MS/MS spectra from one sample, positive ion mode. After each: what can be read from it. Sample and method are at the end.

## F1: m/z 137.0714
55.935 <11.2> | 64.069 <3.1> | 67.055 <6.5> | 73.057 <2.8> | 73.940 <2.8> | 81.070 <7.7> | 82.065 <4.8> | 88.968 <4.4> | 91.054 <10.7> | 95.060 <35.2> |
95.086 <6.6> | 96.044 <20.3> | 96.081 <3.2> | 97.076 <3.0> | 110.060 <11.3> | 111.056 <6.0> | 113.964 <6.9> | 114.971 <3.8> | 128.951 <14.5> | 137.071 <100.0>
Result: Tentative composition C7H9N2O+. This scan alone may not settle the call. RT = 114 s.
Peak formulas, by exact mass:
- 67.055 C5H7+
- 81.070 C6H9+
- 82.065 C5H8N+
- 95.060 C5H7N2+
- 96.044 C5H6NO+
- 110.060 C6H8NO+
- 111.056 C5H7N2O+
- 137.071 C7H9N2O+ (precursor)

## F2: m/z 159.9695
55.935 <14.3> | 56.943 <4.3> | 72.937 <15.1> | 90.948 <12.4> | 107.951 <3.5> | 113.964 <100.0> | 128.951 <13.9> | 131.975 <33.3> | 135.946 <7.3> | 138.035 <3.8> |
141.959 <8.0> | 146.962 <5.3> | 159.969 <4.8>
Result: Likely inorganic or metal-containing ion. RT = 115 s

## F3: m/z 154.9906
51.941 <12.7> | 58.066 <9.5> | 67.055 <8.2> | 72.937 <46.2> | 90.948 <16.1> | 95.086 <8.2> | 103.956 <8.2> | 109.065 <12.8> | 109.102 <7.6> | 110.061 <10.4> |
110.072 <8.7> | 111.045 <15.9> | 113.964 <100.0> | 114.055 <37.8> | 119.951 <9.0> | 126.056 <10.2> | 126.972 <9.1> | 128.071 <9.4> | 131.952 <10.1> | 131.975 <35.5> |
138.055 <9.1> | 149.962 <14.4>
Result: Probably not a sample metabolite as such: iron adduct ion, FeC4H7N2O+. RT = 115 s

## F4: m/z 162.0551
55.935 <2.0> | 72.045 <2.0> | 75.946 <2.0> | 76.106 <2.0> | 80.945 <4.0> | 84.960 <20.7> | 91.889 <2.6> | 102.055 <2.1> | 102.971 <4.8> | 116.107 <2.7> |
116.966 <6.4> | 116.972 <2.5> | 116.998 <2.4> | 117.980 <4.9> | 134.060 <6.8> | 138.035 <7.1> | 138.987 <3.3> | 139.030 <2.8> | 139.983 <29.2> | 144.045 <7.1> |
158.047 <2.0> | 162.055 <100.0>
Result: Tentative composition C9H8NO2+. RT = 117 s

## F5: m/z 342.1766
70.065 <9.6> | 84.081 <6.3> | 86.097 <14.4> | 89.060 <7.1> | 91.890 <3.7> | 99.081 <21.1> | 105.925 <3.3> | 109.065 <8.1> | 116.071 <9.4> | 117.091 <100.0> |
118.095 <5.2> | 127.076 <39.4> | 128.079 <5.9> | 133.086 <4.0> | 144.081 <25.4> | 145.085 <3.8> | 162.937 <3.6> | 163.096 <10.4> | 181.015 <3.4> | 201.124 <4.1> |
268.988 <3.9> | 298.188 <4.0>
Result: Tentative composition C13H28NO9+. RT = 117 s.
Peak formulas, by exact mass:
- 89.060 C4H9O2+
- 99.081 C6H11O+
- 109.065 C7H9O+
- 117.091 C6H13O2+
- 127.076 C7H11O2+
- 133.086 C6H13O3+
- 163.096 C7H15O4+
- 298.188 C12H28NO7+

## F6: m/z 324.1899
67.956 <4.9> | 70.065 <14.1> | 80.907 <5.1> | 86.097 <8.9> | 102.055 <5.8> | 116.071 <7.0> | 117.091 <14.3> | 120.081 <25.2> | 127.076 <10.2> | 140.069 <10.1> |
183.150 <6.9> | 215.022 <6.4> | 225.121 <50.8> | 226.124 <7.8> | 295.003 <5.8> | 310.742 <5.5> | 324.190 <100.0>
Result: [M+Na]+ of C14H27N3O4; a weak lead is Ala-Ile-Val, CCC(C)C(NC(=O)C(C)N)C(=O)NC(C(=O)O)C(C)C or something close to it. This ion alone may not settle the call. RT = 119 s.
Peak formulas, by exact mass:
- 70.065 C4H8N+
- 86.097 C5H12N+
- 102.055 C4H8NO2+
- 116.071 C5H10NO2+
- 117.091 C6H13O2+
- 120.081 C8H10N+
- 127.076 C7H11O2+
- 140.069 C5H11NNaO2+
- 183.150 C10H19N2O+
- 225.121 C9H18N2NaO3+
- 324.190 C14H27N3NaO4+ (precursor)

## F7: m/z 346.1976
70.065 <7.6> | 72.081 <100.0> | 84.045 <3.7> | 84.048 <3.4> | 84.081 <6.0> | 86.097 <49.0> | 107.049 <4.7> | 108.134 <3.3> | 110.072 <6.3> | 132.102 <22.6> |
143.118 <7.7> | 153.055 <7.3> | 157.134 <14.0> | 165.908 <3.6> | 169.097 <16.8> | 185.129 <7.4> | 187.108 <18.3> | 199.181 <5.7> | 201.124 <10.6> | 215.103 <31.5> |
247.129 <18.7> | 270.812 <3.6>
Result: [M+H]+ of C15H27N3O6; a weak lead is Val-Asp-Ile, CCC(C)C(NC(=O)C(CC(=O)O)NC(=O)C(N)C(C)C)C(=O)O or something close to it. Class: Polypeptides. RT = 123 s.
Peak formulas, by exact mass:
- 70.065 C4H8N+
- 72.081 C4H10N+
- 84.081 C5H10N+
- 86.097 C5H12N+
- 107.049 C7H7O+
- 110.072 C5H8N3+
- 132.102 C6H14NO2+
- 143.118 C7H15N2O+
- 153.055 C8H9O3+
- 157.134 C8H17N2O+
- 169.097 C8H13N2O2+
- 185.129 C9H17N2O2+
- 187.108 C8H15N2O3+
- 199.181 C11H23N2O+
- 201.124 C9H17N2O3+
- 215.103 C9H15N2O4+
- 247.129 C10H19N2O5+
Structure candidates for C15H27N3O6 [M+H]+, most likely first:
- Val-Asp-Ile, CCC(C)C(NC(=O)C(CC(=O)O)NC(=O)C(N)C(C)C)C(=O)O, p=0.15
- Val-Asp-Leu, CC(C)CC(NC(=O)C(CC(=O)O)NC(=O)C(N)C(C)C)C(=O)O, p=0.06
- not listed, p=0.79

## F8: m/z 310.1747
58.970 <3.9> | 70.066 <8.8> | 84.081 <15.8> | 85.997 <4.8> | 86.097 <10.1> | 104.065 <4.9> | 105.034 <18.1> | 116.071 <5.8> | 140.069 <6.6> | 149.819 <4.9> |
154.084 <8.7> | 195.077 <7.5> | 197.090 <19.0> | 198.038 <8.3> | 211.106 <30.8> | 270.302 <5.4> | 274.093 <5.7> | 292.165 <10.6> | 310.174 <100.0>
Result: Tentative composition C13H25N3NaO4+. RT = 127 s.
Peak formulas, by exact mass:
- 70.066 C4H8N+
- 84.081 C5H10N+
- 86.097 C5H12N+
- 105.034 C7H5O+
- 116.071 C5H10NO2+
- 140.069 C5H11NNaO2+
- 154.084 C6H13NNaO2+
- 197.090 C7H14N2NaO3+
- 211.106 C8H16N2NaO3+
- 310.174 C13H25N3NaO4+ (precursor)
Structure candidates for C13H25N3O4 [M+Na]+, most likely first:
- Ile-Gly-Val, CCC(C)C(N)C(=O)NCC(=O)NC(C(=O)O)C(C)C, p=0.07
- CCOC(=O)CNC(=O)C(C)NC(=O)C(N)C(C)CC (in silico), p=0.03
- not listed, p=0.90

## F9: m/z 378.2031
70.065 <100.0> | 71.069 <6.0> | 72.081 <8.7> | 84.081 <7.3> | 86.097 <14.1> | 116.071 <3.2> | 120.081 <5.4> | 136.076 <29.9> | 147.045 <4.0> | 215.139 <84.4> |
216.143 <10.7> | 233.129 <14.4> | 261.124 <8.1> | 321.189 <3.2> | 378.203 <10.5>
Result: [M+H]+ of C19H27N3O5; a weak lead is Tyr-Pro-Val, CC(C)C(NC(=O)C1CCCN1C(=O)C(N)Cc1ccc(O)cc1)C(=O)O or something close to it. Class: Carboxylic acids and derivatives. RT = 130 s.
Peak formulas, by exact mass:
- 70.065 C4H8N+
- 72.081 C4H10N+
- 84.081 C5H10N+
- 86.097 C5H12N+
- 120.081 C8H10N+
- 136.076 C8H10NO+
- 147.045 C9H7O2+
- 215.139 C10H19N2O3+
- 233.129 C13H17N2O2+
- 261.124 C14H17N2O3+
- 378.203 C19H28N3O5+ (precursor)
Structure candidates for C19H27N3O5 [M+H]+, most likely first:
- Tyr-Pro-Val, CC(C)C(NC(=O)C1CCCN1C(=O)C(N)Cc1ccc(O)cc1)C(=O)O, p=0.69
- not listed, p=0.31

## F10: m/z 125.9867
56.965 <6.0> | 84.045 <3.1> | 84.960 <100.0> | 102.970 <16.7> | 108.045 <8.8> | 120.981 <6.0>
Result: Probably not a sample metabolite as such: calcium adduct ion, CaC3H4NO2+. RT = 131 s

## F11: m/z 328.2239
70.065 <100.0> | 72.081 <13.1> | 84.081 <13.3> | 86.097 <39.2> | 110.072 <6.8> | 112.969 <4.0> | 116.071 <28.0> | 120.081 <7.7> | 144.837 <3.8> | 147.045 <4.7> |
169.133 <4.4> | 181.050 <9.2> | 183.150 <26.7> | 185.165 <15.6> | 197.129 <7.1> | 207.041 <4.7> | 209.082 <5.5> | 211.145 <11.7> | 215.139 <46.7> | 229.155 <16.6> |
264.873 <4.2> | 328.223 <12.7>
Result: [M+H]+ of C16H29N3O4; a weak lead is CCC(C)C(NC(=O)C1CCCN1C(=O)C(N)C(C)C)C(=O)O or something close to it. RT = 131 s.
Peak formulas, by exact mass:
- 70.065 C4H8N+
- 72.081 C4H10N+
- 84.081 C5H10N+
- 86.097 C5H12N+
- 110.072 C5H8N3+
- 116.071 C5H10NO2+
- 120.081 C8H10N+
- 147.045 C9H7O2+
- 169.133 C9H17N2O+
- 183.150 C10H19N2O+
- 185.165 C10H21N2O+
- 197.129 C10H17N2O2+
- 211.145 C11H19N2O2+
- 215.139 C10H19N2O3+
- 229.155 C11H21N2O3+
- 328.223 C16H30N3O4+ (precursor)
Structure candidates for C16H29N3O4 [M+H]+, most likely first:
- Ile-Pro-Val, CCC(C)C(N)C(=O)N1CCCC1C(=O)NC(C(=O)O)C(C)C, p=0.28
- Leu-Pro-Val, CC(C)CC(N)C(=O)N1CCCC1C(=O)NC(C(=O)O)C(C)C, p=0.10
- CCC(C)C(NC(=O)C1CCCN1C(=O)C(N)C(C)C)C(=O)O, p=0.03
- not listed, p=0.59

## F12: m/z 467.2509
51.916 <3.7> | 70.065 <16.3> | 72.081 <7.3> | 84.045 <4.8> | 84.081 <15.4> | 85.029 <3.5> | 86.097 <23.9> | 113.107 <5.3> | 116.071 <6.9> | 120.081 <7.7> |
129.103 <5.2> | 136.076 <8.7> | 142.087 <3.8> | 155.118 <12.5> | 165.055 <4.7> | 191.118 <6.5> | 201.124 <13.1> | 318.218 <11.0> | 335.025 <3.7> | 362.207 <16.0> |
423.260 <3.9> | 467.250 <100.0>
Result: Tentative composition C22H35N4O7+. This scan alone may not settle the call. RT = 131 s.
Peak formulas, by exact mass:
- 70.065 C4H8N+
- 72.081 C4H10N+
- 84.045 C4H6NO+
- 84.081 C5H10N+
- 85.029 C4H5O2+
- 86.097 C5H12N+
- 113.107 C6H13N2+
- 116.071 C5H10NO2+
- 120.081 C8H10N+
- 129.103 C6H13N2O+
- 136.076 C8H10NO+
- 142.087 C7H12NO2+
- 155.118 C8H15N2O+
- 165.055 C9H9O3+
- 191.118 C11H15N2O+
- 201.124 C9H17N2O3+
- 318.218 C18H28N3O2+
- 362.207 C19H28N3O4+
- 423.260 C21H35N4O5+
- 467.250 C22H35N4O7+ (precursor)

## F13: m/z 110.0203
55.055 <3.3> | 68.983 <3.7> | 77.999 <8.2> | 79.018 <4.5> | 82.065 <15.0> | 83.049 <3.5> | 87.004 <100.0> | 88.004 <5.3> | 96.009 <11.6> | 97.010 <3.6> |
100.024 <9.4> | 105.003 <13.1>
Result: Probably not a sample metabolite as such: magnesium adduct ion, MgC2H4N3O+. RT = 131 s

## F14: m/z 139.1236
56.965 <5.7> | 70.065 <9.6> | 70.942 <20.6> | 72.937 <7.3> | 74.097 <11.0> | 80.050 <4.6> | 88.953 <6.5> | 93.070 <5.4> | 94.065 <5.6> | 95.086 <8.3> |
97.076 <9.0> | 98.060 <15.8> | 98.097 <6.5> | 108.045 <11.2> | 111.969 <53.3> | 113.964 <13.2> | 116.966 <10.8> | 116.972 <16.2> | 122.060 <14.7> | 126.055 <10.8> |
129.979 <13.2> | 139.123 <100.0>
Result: Tentative composition C8H15N2+. The call may need more than this one scan. Much of the strong signal is not assigned to this ion. RT = 132 s

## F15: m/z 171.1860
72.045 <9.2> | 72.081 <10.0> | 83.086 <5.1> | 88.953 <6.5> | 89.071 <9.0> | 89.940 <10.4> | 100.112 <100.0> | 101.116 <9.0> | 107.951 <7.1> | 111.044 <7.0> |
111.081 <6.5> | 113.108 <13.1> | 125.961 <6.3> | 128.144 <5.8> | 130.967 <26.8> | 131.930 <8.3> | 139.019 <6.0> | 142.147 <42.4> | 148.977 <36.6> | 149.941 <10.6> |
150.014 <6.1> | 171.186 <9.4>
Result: Ion C10H23N2+, likely [M+H]+ of C10H22N2; structure open. RT = 132 s.
Peak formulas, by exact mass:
- 72.081 C4H10N+
- 83.086 C6H11+
- 100.112 C6H14N+
- 113.108 C6H13N2+
- 128.144 C8H18N+
- 171.186 C10H23N2+ (precursor)
Structure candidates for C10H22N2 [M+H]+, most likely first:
- N,N,N',N'-tetraethylethene-1,2-diamine, CCN(C=CN(CC)CC)CC, p=0.17
- not listed, p=0.83

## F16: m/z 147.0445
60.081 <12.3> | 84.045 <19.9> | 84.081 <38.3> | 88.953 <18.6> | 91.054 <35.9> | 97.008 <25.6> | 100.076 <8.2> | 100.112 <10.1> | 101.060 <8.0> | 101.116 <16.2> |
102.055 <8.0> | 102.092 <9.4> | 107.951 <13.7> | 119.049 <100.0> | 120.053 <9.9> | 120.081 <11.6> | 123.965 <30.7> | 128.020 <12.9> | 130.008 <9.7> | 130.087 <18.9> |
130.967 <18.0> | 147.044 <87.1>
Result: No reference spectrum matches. No confident formula. Mass differences fit CO to 119.049. By mass alone: 91.054 C7H7+, 84.081 C5H10N+, 84.045 C4H6NO+. Commonly read as 91.054 (benzyl or tropylium), 84.081 (lysine or pipecolate immonium), 84.045 (glutamate or glutamine fragment), though other structures fit. RT = 133 s

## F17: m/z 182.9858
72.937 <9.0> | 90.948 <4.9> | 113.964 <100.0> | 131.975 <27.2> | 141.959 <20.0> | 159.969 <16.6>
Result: Likely inorganic or metal-containing ion. RT = 133 s

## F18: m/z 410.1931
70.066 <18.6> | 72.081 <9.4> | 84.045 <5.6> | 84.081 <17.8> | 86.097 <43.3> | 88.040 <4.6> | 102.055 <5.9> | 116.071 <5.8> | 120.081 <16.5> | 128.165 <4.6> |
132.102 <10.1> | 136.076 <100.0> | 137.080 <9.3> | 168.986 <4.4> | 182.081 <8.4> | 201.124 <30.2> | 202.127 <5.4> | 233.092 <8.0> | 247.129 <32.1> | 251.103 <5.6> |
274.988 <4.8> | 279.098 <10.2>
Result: [M+H]+ of C19H27N3O7; a weak lead is Tyr-Asp-Leu, CC(C)CC(NC(=O)C(CC(=O)O)NC(=O)C(N)Cc1ccc(O)cc1)C(=O)O or something close to it. RT = 135 s.
Peak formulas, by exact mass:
- 70.066 C4H8N+
- 72.081 C4H10N+
- 84.045 C4H6NO+
- 84.081 C5H10N+
- 86.097 C5H12N+
- 88.040 C3H6NO2+
- 102.055 C4H8NO2+
- 116.071 C5H10NO2+
- 120.081 C8H10N+
- 132.102 C6H14NO2+
- 136.076 C8H10NO+
- 182.081 C9H12NO3+
- 201.124 C9H17N2O3+
- 233.092 C12H13N2O3+
- 247.129 C10H19N2O5+
- 251.103 C12H15N2O4+
- 279.098 C13H15N2O5+
Structure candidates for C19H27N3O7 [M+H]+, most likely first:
- Tyr-Asp-Leu, CC(C)CC(NC(=O)C(CC(=O)O)NC(=O)C(N)Cc1ccc(O)cc1)C(=O)O, p=0.06
- Tyr-Asp-Ile, CCC(C)C(NC(=O)C(CC(=O)O)NC(=O)C(N)Cc1ccc(O)cc1)C(=O)O, p=0.04
- not listed, p=0.90

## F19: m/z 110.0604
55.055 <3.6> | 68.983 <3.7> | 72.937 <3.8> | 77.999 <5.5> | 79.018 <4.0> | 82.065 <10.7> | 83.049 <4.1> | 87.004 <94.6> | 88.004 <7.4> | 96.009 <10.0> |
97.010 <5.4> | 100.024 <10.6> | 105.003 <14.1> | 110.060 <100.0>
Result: Ion formula C6H8NO+; adduct and structure open. This scan alone may not settle the call. Much of the strong signal is not assigned to this ion. RT = 135 s

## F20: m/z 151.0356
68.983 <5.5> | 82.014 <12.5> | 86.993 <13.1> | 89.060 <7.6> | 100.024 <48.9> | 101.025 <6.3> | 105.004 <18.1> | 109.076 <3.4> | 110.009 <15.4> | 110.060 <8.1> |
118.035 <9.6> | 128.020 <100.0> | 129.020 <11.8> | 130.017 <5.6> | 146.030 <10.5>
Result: Probably not a sample metabolite as such: magnesium adduct ion, MgC5H7N2O2+. RT = 137 s

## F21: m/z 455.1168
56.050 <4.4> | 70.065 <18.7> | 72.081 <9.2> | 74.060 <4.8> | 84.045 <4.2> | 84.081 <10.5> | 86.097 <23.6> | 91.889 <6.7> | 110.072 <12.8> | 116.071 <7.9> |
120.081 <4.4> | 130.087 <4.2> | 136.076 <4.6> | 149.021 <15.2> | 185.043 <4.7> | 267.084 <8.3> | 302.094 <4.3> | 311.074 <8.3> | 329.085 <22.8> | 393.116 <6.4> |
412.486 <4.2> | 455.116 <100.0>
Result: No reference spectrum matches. No confident formula. By mass alone: 130.087 C6H12NO2+, 120.081 C8H10N+, 116.071 C5H10NO2+, 86.097 C5H12N+, 84.081 C5H10N+, 84.045 C4H6NO+, 74.060 C3H8NO+, 72.081 C4H10N+, 70.065 C4H8N+, 56.050 C3H6N+. Commonly read as 120.081 (phenylalanine immonium), 86.097 (leucine or isoleucine immonium), 84.081 (lysine or pipecolate immonium), though other structures fit. RT = 137 s

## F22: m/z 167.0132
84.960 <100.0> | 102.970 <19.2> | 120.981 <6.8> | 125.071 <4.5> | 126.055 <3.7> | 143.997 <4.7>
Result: Likely inorganic or metal-containing ion. RT = 137 s

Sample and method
Organism or sample type: Mus musculus
Mass spectrometer: Q Exactive
Run details: material: feces; treatment: mono-colonized with Clostridium sordelli
Title: Mono-Colonized GF Reporter Mice
Keywords: Germ-free, Mouse
Accession: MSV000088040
